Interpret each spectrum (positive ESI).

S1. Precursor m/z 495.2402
275.1034   11
293.8389   11
389.1900   11
393.2071   9 [C16H34NaO9+]
407.1910   12 [C18H31O10+ (loss of C2H9NaO2)]
437.2353   130
438.2355   30
439.2425   10
493.2079   10
495.2393   1000 [precursor]
Interpretation: Tentative composition C20H40NaO12+. Confidence 0.79. Eluted at 0.6 min.

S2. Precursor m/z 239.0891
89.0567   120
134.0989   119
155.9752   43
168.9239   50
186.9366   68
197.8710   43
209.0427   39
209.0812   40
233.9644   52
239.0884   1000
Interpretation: No confident formula. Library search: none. Eluted at 0.7 min.

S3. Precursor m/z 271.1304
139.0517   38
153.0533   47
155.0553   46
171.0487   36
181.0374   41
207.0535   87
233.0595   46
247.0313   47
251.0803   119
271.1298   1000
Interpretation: No confident formula. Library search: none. Eluted at 0.8 min.

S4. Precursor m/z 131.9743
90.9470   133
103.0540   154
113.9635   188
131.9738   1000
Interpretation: Tentative composition C3H2NO3S+. Possibly formed in the source. Eluted at 0.8 min.

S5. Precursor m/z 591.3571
89.0590   1000 [C4H9O2+ (piece *CCOCCO)]
131.0712   175
133.0853   965 [C6H13O3+ (piece *CCOCCOCCO)]
173.9962   82
175.0950   120
177.1124   760 [C8H17O4+ (piece *CCOCCOCCOCCO)]
221.1343   73
265.1678   145
522.5704   73
591.3586   135 [precursor]
Interpretation: [M+H]+ of C26H54O14, probably HO-PEG13-OH, OCCOCCOCCOCCOCCOCCOCCOCCOCCOCCOCCOCCOCCO. Class: Organooxygen compounds. A better scan would help confirm this. Confidence 0.79. Eluted at 1.1 min.
Chance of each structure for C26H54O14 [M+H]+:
HO-PEG13-OH, OCCOCCOCCOCCOCCOCCOCCOCCOCCOCCOCCOCCOCCO 79%
none of these 21%

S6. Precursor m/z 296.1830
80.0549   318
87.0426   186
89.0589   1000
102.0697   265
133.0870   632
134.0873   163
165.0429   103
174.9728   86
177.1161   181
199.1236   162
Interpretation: Low-mass fragments fit 89.0589 C4H9O2+. No confident formula. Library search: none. Eluted at 1.3 min.

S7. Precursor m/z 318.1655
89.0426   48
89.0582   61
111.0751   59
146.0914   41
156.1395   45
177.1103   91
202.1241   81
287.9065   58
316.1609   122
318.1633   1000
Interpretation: Low-mass fragments fit 146.0914 C5H12N3O2+. No confident formula. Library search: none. Eluted at 1.3 min.

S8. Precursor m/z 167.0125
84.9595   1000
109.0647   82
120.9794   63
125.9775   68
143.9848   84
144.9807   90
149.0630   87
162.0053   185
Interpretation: Likely inorganic or metal-containing ion. Confidence 0.65. Eluted at 1.6 min.

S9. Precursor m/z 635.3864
87.0424   102
89.0603   742 [C4H9O2+ (piece *CCOCCO)]
131.0692   194 [C6H11O3+]
133.0865   1000 [C6H13O3+ (piece *CCOCCOCCO)]
177.1100   323
205.1129   81
221.1351   306
552.9933   87
577.1655   89
635.3821   121 [precursor]
Interpretation: [M+H]+ of C28H58O15, probably HO-PEG14-OH, OCCOCCOCCOCCOCCOCCOCCOCCOCCOCCOCCOCCOCCOCCO. A better scan would help confirm this. Confidence 0.77. Eluted at 1.7 min.
Chance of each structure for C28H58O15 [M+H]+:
HO-PEG14-OH, OCCOCCOCCOCCOCCOCCOCCOCCOCCOCCOCCOCCOCCOCCO 77%
none of these 23%

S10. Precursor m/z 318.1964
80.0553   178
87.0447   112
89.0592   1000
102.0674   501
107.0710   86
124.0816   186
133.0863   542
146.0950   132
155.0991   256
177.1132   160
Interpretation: Low-mass fragments fit 89.0592 C4H9O2+. No confident formula. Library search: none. Eluted at 1.8 min.

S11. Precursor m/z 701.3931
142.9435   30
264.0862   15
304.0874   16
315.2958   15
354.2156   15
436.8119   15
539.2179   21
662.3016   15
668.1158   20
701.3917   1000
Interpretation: Tentative composition C30H62NaO16+. This ion alone may not settle the call. Eluted at 2.1 min.

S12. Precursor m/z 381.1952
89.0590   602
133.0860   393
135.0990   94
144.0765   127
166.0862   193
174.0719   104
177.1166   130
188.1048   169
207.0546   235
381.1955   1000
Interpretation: Low-mass fragments fit 166.0862 C9H12NO2+, 144.0765 C5H10N3O2+, 133.0860 C6H13O3+, 89.0590 C4H9O2+. No confident formula. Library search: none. Eluted at 2.2 min.

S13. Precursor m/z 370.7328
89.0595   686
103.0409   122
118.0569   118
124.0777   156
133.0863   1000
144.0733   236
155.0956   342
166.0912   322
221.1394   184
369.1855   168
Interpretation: Low-mass fragments fit 133.0863 C6H13O3+, 89.0595 C4H9O2+. No confident formula. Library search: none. Eluted at 2.3 min.

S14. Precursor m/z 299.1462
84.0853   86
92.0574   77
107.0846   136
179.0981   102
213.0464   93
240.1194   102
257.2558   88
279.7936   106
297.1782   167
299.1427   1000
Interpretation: Low-mass fragments fit 107.0846 C8H11+. No confident formula. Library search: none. Eluted at 2.4 min.

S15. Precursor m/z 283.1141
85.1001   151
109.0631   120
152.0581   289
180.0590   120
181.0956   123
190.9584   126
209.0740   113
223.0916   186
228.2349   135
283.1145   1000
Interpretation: Tentative composition C12H20NaO6+. A better scan would help confirm this. Eluted at 2.4 min.

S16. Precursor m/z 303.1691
120.0786   85
121.0904   78
124.0756   128 [C7H10NO+]
138.0900   59 [C8H12NO+]
163.0729   56
180.1022   1000 [C10H14NO2+]
185.1514   58
243.1471   55
301.1585   108
303.1730   135 [precursor]
Interpretation: C17H23N2O3+; most likely C17H22N2O3 as [M+H]+. No structure assigned. A better scan would help confirm this. Confidence 0.70. Eluted at 2.5 min.

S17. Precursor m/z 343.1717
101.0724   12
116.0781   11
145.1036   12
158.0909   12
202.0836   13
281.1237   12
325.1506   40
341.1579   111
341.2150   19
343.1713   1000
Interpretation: No confident formula. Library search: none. Eluted at 2.5 min.

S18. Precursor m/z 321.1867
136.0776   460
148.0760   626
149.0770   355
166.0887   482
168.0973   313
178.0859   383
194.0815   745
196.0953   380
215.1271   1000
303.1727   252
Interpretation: No confident formula. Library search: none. Eluted at 2.5 min.

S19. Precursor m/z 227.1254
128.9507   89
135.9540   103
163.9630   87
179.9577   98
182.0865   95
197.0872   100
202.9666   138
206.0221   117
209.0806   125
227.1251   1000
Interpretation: Tentative composition C10H20NaO4+. A better scan would help confirm this. Eluted at 2.6 min.

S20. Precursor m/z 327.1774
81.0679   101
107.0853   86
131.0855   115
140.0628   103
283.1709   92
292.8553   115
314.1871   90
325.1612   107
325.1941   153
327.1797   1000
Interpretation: Low-mass fragments fit 131.0855 C10H11+, 107.0853 C8H11+. No confident formula. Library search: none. Eluted at 2.6 min.

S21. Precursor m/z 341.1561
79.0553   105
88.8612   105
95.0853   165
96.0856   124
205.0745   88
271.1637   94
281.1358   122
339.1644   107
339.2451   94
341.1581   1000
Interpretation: Tentative composition C15H26NaO7+. This spectrum alone may not be enough to confirm it. Eluted at 2.6 min.

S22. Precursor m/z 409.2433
81.0693   132 [C6H9+]
107.0865   134
125.0971   134
207.0513   99
215.1269   1000 [C11H19O4+]
244.1028   106
259.1551   163
351.1423   115
391.2290   277
392.2273   99
Interpretation: C19H37O9+; most likely C19H36O9 as [M+H]+. No structure assigned. A better scan would help confirm this. Confidence 0.87. Eluted at 2.6 min.
Chance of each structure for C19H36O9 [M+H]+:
O=C(O)CCCCCCCC(=O)OCCOCCOCCOCCOCCO (in silico) 16%
none of these 84%

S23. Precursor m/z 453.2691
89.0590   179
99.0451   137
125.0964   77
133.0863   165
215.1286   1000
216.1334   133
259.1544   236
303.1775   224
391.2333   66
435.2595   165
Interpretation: C21H41O10+; most likely C21H40O10 as [M+H]+. No structure assigned. Eluted at 2.6 min.

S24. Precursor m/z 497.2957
89.0586   199 [C4H9O2+]
133.0848   134 [C6H13O3+]
184.0722   202 [C9H12O4+•]
215.1280   1000 [C11H19O4+]
259.1520   142
303.1766   151
347.2064   94 [C17H31O7+]
396.3276   181
414.3371   225
495.2906   85
Interpretation: C23H45O11+; most likely C23H44O11 as [M+H]+. No structure assigned. A better scan would help confirm this. Confidence 0.76. Eluted at 2.7 min.

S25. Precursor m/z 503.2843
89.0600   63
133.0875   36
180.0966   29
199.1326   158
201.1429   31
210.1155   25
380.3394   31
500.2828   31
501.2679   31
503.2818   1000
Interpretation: Low-mass fragments fit 89.0600 C4H9O2+. No confident formula. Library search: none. Eluted at 2.7 min.

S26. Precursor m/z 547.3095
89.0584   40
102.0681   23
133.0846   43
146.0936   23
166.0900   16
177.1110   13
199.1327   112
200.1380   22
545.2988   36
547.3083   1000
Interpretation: No confident formula. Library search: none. Eluted at 2.8 min.

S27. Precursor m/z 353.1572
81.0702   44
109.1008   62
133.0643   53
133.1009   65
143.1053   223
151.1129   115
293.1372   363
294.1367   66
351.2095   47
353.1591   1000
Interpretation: Low-mass fragments fit 133.1009 C10H13+, 109.1008 C8H13+, 81.0702 C6H9+. No confident formula. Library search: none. Eluted at 2.8 min.

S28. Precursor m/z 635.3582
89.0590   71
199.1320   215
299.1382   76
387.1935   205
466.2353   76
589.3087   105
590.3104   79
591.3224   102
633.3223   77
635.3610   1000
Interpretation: Low-mass fragments fit 89.0590 C4H9O2+. No confident formula. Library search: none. Eluted at 2.8 min.

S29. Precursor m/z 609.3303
121.0897   70
124.0763   78 [C7H10NO+]
136.0746   68 [C8H10NO+]
180.1018   1000 [C10H14NO2+]
181.1069   105
303.1700   574 [C17H23N2O3+]
304.1729   92
305.1844   129 [C17H25N2O3+]
484.2448   151
607.3630   83
Interpretation: C33H45N4O7+; most likely C33H44N4O7 as [M+H]+. No structure assigned. Class: Tetrapyrroles and derivatives. Confidence 0.83. Eluted at 2.8 min.
Chance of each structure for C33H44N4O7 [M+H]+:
CCC1=C(C)C(Cc2[nH]c(Cc3[nH]c(CC4NC(=O)C(C)=C4CCO)c(C)c3CCC(=O)O)c(CCC(=O)O)c2C)NC1=O 30%
CC=C1C(=O)NC(Cc2[nH]c(Cc3[nH]c(=CC4NC(=O)C(C)C4CC)c(=CO)c3CCC(=O)O)c(CCC(=O)O)c2C)C1C 4%
CCC1C(=O)NC(Cc2[nH]c(Cc3[nH]c(C=C4NC(=O)C(C)C4CC)c(C)c3CCC(=O)O)c(CCC(=O)O)c2C)C1=CO 4%
none of these 62%

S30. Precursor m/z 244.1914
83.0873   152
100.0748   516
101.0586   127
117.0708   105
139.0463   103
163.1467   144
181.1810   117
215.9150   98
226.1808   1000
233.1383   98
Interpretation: Tentative composition C13H26NO3+. Eluted at 2.9 min.

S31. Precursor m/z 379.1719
93.0686   51
119.0876   73
163.1478   60 [C12H19+]
193.1390   47
227.2026   80
241.1407   43 [C11H22NaO4+]
319.1514   449 [C16H24NaO5+ (loss of C2H4O2)]
320.1532   80
377.1573   55
379.1714   1000 [precursor]
Interpretation: Tentative composition C18H28NaO7+. Confidence 0.80. Eluted at 2.9 min.

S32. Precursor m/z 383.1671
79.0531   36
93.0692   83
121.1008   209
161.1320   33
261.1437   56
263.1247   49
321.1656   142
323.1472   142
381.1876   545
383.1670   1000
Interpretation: C17H28NaO8+; most likely C17H28O8 as [M+Na]+. No structure assigned. Eluted at 3.0 min.

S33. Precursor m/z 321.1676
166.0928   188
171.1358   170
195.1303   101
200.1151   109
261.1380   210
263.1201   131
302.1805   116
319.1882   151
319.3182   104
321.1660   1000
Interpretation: Tentative composition C16H26NaO5+. A better scan would help confirm this. Some main peaks are unassigned, so the spectrum may be mixed. Eluted at 3.2 min.

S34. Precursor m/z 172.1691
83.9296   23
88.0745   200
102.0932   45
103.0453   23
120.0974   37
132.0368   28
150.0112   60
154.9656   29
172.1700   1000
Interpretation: C10H22NO+; most likely C10H21NO as [M+H]+. No structure assigned. Eluted at 3.4 min.

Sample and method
Species: Homo sapiens
MS platform: maXis
Preparation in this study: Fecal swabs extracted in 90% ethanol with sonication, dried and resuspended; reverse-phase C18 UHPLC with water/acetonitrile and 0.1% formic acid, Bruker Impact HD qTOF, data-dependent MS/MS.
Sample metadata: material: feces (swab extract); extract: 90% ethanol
Project: AMG 500 09202016
